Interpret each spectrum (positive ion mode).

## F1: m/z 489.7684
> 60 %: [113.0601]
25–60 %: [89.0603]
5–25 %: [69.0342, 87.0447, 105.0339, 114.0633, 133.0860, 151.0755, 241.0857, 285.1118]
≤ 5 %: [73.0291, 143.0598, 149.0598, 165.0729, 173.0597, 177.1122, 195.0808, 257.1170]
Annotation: By mass alone: 113.0601 C6H9O2+, 89.0603 C4H9O2+, 87.0447 C4H7O2+, 69.0342 C4H5O+. Retention 15.8 min.

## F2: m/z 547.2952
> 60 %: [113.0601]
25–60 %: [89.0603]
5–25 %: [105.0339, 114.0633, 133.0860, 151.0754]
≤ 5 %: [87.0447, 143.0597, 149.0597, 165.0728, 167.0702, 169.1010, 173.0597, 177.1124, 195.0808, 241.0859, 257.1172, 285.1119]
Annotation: By mass alone: 113.0601 C6H9O2+, 89.0603 C4H9O2+. Retention 15.7 min.

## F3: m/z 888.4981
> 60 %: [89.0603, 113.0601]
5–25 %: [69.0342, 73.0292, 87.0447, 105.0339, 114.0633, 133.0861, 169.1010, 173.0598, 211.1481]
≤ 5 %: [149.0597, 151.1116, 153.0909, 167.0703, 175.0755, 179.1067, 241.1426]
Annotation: By mass alone: 113.0601 C6H9O2+, 89.0603 C4H9O2+, 87.0447 C4H7O2+, 73.0292 C3H5O2+, 69.0342 C4H5O+. Retention 15.7 min.

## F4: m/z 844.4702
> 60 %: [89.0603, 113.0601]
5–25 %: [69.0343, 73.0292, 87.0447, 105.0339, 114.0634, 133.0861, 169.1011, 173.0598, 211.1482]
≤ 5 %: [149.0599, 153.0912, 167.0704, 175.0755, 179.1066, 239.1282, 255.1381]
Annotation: By mass alone: 113.0601 C6H9O2+, 89.0603 C4H9O2+, 87.0447 C4H7O2+, 73.0292 C3H5O2+, 69.0343 C4H5O+. Retention 15.7 min.

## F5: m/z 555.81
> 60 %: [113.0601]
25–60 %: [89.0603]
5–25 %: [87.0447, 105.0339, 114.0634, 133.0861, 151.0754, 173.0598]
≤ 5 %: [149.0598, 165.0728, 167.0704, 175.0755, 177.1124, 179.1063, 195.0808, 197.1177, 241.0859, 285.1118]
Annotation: By mass alone: 113.0601 C6H9O2+, 89.0603 C4H9O2+, 87.0447 C4H7O2+. Retention 15.6 min.

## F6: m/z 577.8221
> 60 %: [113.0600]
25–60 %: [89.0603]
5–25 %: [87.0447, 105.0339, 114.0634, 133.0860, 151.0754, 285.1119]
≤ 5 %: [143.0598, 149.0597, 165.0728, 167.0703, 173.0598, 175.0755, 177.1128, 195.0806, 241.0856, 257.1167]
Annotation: By mass alone: 113.0600 C6H9O2+, 89.0603 C4H9O2+, 87.0447 C4H7O2+. Retention 15.6 min.

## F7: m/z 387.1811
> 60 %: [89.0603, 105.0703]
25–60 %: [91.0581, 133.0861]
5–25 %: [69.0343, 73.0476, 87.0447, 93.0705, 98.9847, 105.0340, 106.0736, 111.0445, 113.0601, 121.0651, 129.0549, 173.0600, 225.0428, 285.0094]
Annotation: By mass alone: 129.0549 C6H9O3+, 121.0651 C8H9O+, 113.0601 C6H9O2+, 111.0445 C6H7O2+, 105.0703 C8H9+, 93.0705 C7H9+, 89.0603 C4H9O2+, 87.0447 C4H7O2+, 69.0343 C4H5O+. Retention 15.6 min.

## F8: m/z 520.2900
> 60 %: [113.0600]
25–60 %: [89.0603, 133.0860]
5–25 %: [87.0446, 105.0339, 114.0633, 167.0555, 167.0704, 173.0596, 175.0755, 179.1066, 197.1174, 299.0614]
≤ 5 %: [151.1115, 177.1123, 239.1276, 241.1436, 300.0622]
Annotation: By mass alone: 113.0600 C6H9O2+, 89.0603 C4H9O2+, 87.0446 C4H7O2+. Retention 15.6 min.

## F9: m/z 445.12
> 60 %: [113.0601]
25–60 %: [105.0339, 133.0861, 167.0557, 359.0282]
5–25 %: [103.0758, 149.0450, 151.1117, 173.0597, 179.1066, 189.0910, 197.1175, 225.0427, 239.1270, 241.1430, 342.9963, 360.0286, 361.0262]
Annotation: Likely siloxane background ion. This scan alone may not settle the call. Retention 15.6 min.

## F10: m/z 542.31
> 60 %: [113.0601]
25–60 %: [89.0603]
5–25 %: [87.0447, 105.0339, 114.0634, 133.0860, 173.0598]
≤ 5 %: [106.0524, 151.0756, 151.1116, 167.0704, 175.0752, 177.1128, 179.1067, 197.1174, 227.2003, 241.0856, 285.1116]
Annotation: By mass alone: 113.0601 C6H9O2+, 89.0603 C4H9O2+, 87.0447 C4H7O2+. Retention 15.6 min.

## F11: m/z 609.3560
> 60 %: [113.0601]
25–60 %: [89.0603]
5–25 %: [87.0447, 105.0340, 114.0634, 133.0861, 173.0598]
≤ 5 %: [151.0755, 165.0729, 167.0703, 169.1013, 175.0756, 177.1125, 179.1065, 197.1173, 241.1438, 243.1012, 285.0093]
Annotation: By mass alone: 113.0601 C6H9O2+, 89.0603 C4H9O2+, 87.0447 C4H7O2+. Retention 15.8 min.

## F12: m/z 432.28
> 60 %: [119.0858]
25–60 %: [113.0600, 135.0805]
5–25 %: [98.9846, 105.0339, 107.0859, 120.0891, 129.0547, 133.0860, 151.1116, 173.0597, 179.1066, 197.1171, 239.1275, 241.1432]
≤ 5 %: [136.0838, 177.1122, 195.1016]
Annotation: By mass alone: 119.0858 C9H11+, 113.0600 C6H9O2+, 107.0859 C8H11+. Retention 15.7 min.

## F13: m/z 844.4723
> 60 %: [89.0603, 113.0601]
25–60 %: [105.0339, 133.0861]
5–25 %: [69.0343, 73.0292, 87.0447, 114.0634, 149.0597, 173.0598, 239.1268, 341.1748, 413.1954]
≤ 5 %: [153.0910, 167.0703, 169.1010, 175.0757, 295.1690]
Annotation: By mass alone: 113.0601 C6H9O2+, 89.0603 C4H9O2+, 87.0447 C4H7O2+, 73.0292 C3H5O2+, 69.0343 C4H5O+. Retention 15.5 min.

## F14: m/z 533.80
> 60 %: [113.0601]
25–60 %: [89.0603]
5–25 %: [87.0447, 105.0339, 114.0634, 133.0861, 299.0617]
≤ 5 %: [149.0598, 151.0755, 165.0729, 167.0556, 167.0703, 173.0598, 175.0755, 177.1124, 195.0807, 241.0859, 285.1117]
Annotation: By mass alone: 113.0601 C6H9O2+, 89.0603 C4H9O2+, 87.0447 C4H7O2+. Retention 15.6 min.

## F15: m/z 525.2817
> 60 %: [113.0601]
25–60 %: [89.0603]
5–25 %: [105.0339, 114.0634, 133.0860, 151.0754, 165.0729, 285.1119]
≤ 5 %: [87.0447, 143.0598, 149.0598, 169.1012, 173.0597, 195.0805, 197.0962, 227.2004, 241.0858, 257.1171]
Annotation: By mass alone: 113.0601 C6H9O2+, 89.0603 C4H9O2+. Retention 15.8 min.

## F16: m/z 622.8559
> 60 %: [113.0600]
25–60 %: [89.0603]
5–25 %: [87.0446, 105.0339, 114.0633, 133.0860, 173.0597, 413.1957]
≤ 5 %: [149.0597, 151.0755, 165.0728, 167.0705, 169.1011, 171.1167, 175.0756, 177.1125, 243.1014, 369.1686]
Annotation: By mass alone: 113.0600 C6H9O2+, 89.0603 C4H9O2+, 87.0446 C4H7O2+. Retention 15.8 min.

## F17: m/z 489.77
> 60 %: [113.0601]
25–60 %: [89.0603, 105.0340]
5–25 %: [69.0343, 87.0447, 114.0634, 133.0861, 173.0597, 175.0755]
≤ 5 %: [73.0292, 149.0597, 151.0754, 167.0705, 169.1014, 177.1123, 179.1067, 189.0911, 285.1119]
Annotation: By mass alone: 113.0601 C6H9O2+, 89.0603 C4H9O2+, 87.0447 C4H7O2+, 69.0343 C4H5O+. Retention 15.6 min.

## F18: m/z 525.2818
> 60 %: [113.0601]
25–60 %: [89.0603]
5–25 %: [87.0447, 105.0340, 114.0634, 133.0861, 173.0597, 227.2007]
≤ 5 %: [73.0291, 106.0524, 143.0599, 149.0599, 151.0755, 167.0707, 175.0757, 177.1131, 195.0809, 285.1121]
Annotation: By mass alone: 113.0601 C6H9O2+, 89.0603 C4H9O2+, 87.0447 C4H7O2+. Retention 15.6 min.

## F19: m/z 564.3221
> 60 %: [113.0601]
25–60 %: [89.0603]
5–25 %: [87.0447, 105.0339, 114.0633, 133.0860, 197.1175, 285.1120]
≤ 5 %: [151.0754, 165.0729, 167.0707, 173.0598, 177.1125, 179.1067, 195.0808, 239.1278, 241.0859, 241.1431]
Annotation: By mass alone: 113.0601 C6H9O2+, 89.0603 C4H9O2+, 87.0447 C4H7O2+. Retention 15.6 min.

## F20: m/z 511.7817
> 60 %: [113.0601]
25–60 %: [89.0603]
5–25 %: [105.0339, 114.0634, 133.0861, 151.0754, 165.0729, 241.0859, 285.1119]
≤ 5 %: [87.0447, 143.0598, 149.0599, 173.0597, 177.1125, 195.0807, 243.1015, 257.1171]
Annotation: By mass alone: 113.0601 C6H9O2+, 89.0603 C4H9O2+. Retention 15.8 min.

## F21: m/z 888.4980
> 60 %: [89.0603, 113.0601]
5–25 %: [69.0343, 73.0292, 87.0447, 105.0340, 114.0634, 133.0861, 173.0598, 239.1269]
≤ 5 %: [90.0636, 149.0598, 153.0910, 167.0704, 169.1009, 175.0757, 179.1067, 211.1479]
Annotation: By mass alone: 113.0601 C6H9O2+, 89.0603 C4H9O2+, 87.0447 C4H7O2+, 73.0292 C3H5O2+, 69.0343 C4H5O+. Retention 15.5 min.

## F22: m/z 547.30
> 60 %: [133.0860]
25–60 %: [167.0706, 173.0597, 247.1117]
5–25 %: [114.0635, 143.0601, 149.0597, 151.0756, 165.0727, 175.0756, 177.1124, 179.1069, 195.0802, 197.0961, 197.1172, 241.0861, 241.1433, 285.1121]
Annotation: Unknown. Retention 15.5 min.

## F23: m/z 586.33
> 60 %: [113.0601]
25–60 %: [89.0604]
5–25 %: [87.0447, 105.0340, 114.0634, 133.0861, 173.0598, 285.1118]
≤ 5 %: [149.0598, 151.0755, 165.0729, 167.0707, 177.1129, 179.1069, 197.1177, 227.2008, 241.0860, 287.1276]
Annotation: By mass alone: 113.0601 C6H9O2+, 89.0604 C4H9O2+, 87.0447 C4H7O2+. Retention 15.5 min.

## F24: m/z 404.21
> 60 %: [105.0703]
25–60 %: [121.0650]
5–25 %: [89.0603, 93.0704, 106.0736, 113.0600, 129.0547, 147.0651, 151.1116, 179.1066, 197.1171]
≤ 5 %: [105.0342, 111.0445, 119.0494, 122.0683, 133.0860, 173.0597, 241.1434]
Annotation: By mass alone: 121.0650 C8H9O+, 113.0600 C6H9O2+, 105.0703 C8H9+, 93.0704 C7H9+, 89.0603 C4H9O2+. Retention 15.7 min.

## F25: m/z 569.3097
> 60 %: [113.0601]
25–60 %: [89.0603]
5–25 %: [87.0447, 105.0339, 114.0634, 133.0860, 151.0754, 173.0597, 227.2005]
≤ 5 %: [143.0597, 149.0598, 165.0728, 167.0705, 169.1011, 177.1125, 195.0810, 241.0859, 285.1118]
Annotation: By mass alone: 113.0601 C6H9O2+, 89.0603 C4H9O2+, 87.0447 C4H7O2+. Retention 15.7 min.

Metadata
Sample origin: Theonella swinhoei
Mass spectrometer: Q Exactive
Preparation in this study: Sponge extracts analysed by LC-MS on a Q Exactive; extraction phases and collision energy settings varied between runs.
Study: Theonella swinhoei (white chemotype)
